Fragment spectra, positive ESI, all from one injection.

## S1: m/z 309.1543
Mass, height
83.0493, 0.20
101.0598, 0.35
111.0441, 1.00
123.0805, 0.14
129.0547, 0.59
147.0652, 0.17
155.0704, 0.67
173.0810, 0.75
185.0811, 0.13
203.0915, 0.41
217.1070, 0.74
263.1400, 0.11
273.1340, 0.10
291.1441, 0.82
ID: [M+H]+ of C13H24O8; a weak lead is O=C(CCCCC(=O)OCC(O)CO)OCCOCCO or something close to it. Elutes at 213 s.
Structure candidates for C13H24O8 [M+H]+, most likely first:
- O=C(CCCCC(=O)OCC(O)CO)OCCOCCO 27%
- not listed 73%
Peaks:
- 83.0493 = C5H7O+
- 101.0598 = C5H9O2+
- 111.0441 = C6H7O2+
- 123.0805 = C8H11O+
- 129.0547 = C6H9O3+
- 147.0652 = C6H11O4+
- 155.0704 = C8H11O3+
- 173.0810 = C8H13O4+
- 203.0915 = C9H15O5+
- 217.1070 = C10H17O5+
- 273.1340 = C13H21O6+
- 291.1441 = C13H23O7+

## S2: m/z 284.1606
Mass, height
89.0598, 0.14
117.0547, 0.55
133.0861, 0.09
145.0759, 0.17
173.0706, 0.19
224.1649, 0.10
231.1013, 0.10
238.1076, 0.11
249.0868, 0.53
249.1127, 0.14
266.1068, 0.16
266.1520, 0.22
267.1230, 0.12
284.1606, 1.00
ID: Ion formula probably C13H22N3O4+. The call may need more than this one scan. Elutes at 212 s.

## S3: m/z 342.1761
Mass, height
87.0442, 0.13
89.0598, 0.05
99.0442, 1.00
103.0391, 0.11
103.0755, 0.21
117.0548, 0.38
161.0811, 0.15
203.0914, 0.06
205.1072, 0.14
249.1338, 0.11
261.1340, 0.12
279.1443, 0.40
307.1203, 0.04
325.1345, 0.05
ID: C13H28NO9+; most likely C13H24O9 as [M+NH4]+. No structure assigned. Elutes at 212 s.
Peaks:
- 87.0442 = C4H7O2+
- 89.0598 = C4H9O2+
- 99.0442 = C5H7O2+
- 103.0391 = C4H7O3+
- 103.0755 = C5H11O2+
- 117.0548 = C5H9O3+
- 161.0811 = C7H13O4+
- 205.1072 = C9H17O5+
- 249.1338 = C11H21O6+
- 261.1340 = C12H21O6+
- 279.1443 = C12H23O7+

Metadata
Source given for the study: environmental samples
Acquired on: Q Exactive
Run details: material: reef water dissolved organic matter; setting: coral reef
Title: Moorea2021 Diel PearlJam Recharge
Tags: Coral reefs, DOM
Repository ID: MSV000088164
